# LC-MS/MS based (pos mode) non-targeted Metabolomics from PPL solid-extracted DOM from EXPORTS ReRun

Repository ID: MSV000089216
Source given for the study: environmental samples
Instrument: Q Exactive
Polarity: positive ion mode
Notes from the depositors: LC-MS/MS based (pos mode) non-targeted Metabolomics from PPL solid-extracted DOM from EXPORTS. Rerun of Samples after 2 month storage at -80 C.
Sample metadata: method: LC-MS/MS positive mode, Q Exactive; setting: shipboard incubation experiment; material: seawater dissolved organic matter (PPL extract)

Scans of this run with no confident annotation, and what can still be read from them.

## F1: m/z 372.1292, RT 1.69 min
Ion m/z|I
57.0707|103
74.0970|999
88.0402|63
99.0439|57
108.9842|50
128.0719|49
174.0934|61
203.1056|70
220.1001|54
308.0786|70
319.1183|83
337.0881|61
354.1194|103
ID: C16H22NO9+; most likely C16H21NO9 as [M+H]+. No structure assigned. A better scan would help confirm this. Estimated probability 0.77.
Fragment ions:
  57.0707 = C4H9+
  74.0970 = C4H12N+
  88.0402 = C3H6NO2+
  99.0439 = C5H7O2+
  354.1194 = C16H20NO8+ (loss of H2O)

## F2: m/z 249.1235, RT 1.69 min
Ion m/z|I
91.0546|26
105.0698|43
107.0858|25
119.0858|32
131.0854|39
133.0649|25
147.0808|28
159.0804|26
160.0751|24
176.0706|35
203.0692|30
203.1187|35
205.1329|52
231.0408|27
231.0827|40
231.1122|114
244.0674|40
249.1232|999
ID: Composition C13H17N2O3+; not identified further.

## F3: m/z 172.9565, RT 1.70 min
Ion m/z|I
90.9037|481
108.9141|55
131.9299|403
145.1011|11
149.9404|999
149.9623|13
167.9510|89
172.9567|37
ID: Reads as inorganic or metal-containing ion. Estimated probability 0.80.

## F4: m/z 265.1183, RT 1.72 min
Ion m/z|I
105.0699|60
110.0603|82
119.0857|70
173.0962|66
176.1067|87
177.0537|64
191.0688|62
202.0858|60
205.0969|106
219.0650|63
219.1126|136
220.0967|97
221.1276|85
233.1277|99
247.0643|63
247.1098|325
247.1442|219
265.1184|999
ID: C13H17N2O4+; most likely C13H16N2O4 as [M+H]+. No structure assigned. Estimated probability 0.81.
Fragment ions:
  105.0699 = C8H9+
  110.0603 = C6H8NO+
  119.0857 = C9H11+
  173.0962 = C12H13O+ (loss of CH4N2O3)
  176.1067 = C11H14NO+ (loss of C2H3NO3)
  202.0858 = C12H12NO2+ (loss of CH5NO2)
  205.0969 = C11H13N2O2+ (loss of C2H4O2)
  219.0650 = C12H11O4+ (loss of CH6N2)
  219.1126 = C12H15N2O2+ (loss of CH2O2)
  220.0967 = C12H14NO3+ (loss of CH3NO)
  265.1184 = C13H17N2O4+ precursor
Chance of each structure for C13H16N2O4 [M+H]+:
  COc1ccc(C2=NNC(=O)CC2CO)cc1OC 0.29
  something else 0.71

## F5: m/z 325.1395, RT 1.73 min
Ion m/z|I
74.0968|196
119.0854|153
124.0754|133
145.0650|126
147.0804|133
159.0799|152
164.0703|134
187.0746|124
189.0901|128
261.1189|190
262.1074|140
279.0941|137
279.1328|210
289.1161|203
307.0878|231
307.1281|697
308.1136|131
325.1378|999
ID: Mass differences fit NH3 to 308.1136. By mass alone: 147.0804 C10H11O+, 119.0854 C9H11+, 74.0968 C4H12N+.

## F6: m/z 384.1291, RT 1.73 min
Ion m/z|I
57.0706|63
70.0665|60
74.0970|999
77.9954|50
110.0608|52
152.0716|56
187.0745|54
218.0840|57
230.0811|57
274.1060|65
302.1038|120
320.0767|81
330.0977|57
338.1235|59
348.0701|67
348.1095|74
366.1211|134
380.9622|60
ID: Tentative composition C17H22NO9+. A better scan would help confirm this. Estimated probability 0.85.
Fragment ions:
  57.0706 = C4H9+
  74.0970 = C4H12N+
  110.0608 = C6H8NO+
  152.0716 = C8H10NO2+
  230.0811 = C13H12NO3+
  302.1038 = C16H16NO5+ (loss of CH6O4)
  320.0767 = C15H14NO7+ (loss of C2H8O2)
  330.0977 = C17H16NO6+ (loss of 3 H2O)
  338.1235 = C16H20NO7+ (loss of CH2O2)
  348.1095 = C17H18NO7+ (loss of 2 H2O)

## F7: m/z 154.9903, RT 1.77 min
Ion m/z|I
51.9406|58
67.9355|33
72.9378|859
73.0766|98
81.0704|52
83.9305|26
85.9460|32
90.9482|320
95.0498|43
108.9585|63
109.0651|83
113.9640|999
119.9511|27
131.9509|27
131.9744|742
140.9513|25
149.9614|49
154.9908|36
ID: Reads as inorganic or metal-containing ion. Estimated probability 0.80.

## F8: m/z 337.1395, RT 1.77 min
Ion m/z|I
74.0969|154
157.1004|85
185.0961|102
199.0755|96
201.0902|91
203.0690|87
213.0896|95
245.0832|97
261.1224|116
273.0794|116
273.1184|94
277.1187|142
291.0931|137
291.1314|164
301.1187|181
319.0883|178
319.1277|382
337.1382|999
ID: Mass differences fit 2 H2O to 301.1187, C2H4O2 to 277.1187. By mass alone: 74.0969 C4H12N+.

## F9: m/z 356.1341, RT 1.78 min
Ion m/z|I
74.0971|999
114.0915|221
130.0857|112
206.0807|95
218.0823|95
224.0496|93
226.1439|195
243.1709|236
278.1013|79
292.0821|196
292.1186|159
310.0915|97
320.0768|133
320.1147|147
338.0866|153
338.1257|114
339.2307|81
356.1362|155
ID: Tentative composition C16H22NO8+. Estimated probability 0.89.
Fragment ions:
  74.0971 = C4H12N+
  114.0915 = C6H12NO+
  130.0857 = C6H12NO2+
  218.0823 = C12H12NO3+
  226.1439 = C12H20NO3+
  292.0821 = C14H14NO6+ (loss of C2H8O2)
  292.1186 = C15H18NO5+ (loss of CH2O2 + H2O)
  356.1362 = C16H22NO8+ precursor

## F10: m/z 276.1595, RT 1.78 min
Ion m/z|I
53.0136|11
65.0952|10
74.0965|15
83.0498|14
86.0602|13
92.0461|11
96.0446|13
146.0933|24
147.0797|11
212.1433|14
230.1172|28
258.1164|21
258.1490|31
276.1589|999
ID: C16H22NO3+; most likely C16H21NO3 as [M+H]+. No structure assigned. Estimated probability 0.73.
Fragment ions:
  74.0965 = C4H12N+
  83.0498 = C5H7O+
  86.0602 = C4H8NO+
  96.0446 = C5H6NO+
  212.1433 = C15H18N+ (loss of CH2O2 + H2O)
  230.1172 = C14H16NO2+ (loss of C2H6O)
  258.1490 = C16H20NO2+ (loss of H2O)
  276.1589 = C16H22NO3+ precursor
Chance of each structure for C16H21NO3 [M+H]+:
  Annotine, CC12CC34C5CCCN3CC=CC4(O)C1CC5OC2=O 0.45
  CCc1cc(C(=O)O)cc2c(C)c(C)n(CCCO)c12 0.03
  something else 0.52

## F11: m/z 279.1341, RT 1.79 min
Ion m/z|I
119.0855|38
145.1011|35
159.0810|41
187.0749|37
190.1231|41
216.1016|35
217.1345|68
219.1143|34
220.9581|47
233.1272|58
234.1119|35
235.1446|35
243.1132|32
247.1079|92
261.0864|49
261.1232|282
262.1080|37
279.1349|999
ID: C14H19N2O4+; most likely C14H18N2O4 as [M+H]+. No structure assigned. Estimated probability 0.75.
Fragment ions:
  119.0855 = C9H11+
  145.1011 = C11H13+
  159.0810 = C11H11O+
  187.0749 = C12H11O2+ (loss of C2H8N2O2)
  190.1231 = C12H16NO+ (loss of C2H3NO3)
  216.1016 = C13H14NO2+ (loss of CH5NO2)
  217.1345 = C13H17N2O+ (loss of CH2O3)
  219.1143 = C12H15N2O2+ (loss of C2H4O2)
  235.1446 = C13H19N2O2+ (loss of CO2)
  243.1132 = C14H15N2O2+ (loss of 2 H2O)
  247.1079 = C13H15N2O3+ (loss of CH4O)
  261.1232 = C14H17N2O3+ (loss of H2O)
  262.1080 = C14H16NO4+ (loss of NH3)
  279.1349 = C14H19N2O4+ precursor
Chance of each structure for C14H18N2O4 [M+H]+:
  C=CCC1(C(C)C#CC(C)O)C(=O)NC(=O)N(C)C1=O 0.14
  something else 0.86

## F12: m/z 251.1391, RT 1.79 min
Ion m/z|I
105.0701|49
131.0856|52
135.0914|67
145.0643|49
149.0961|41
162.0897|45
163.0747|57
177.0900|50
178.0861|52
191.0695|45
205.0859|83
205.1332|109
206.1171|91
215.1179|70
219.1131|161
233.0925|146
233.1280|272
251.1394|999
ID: Composition C13H19N2O3+; not identified further. Estimated probability 0.99.
Fragment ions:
  105.0701 = C8H9+
  131.0856 = C10H11+
  135.0914 = C8H11N2+
  145.0643 = C10H9O+
  149.0961 = C10H13O+
  178.0861 = C10H12NO2+ (loss of C3H7NO)
  205.0859 = C12H13O3+ (loss of CH6N2)
  205.1332 = C12H17N2O+ (loss of CH2O2)
  206.1171 = C12H16NO2+ (loss of CH3NO)
  215.1179 = C13H15N2O+ (loss of 2 H2O)
  219.1131 = C12H15N2O2+ (loss of CH4O)
  251.1394 = C13H19N2O3+ precursor

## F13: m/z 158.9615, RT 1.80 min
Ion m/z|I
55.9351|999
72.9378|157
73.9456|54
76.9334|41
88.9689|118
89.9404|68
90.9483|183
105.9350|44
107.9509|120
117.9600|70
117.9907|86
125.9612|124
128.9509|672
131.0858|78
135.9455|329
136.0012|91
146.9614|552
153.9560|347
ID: Reads as inorganic or metal-containing ion. Estimated probability 0.80.

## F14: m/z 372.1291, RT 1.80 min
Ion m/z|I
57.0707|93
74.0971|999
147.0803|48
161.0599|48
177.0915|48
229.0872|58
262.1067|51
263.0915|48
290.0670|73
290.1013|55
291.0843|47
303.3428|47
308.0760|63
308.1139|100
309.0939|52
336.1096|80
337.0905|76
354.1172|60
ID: C16H22NO9+; most likely C16H21NO9 as [M+H]+. No structure assigned. A better scan would help confirm this. Estimated probability 0.77.
Fragment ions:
  57.0707 = C4H9+
  74.0971 = C4H12N+
  147.0803 = C10H11O+
  161.0599 = C10H9O2+
  177.0915 = C11H13O2+
  229.0872 = C14H13O3+
  263.0915 = C14H15O5+
  290.0670 = C14H12NO6+ (loss of C2H10O3)
  308.1139 = C15H18NO6+ (loss of CH2O2 + H2O)

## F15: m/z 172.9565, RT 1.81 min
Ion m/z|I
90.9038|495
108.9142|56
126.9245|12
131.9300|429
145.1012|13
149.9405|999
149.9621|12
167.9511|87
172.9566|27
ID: Reads as inorganic or metal-containing ion. Estimated probability 0.80.
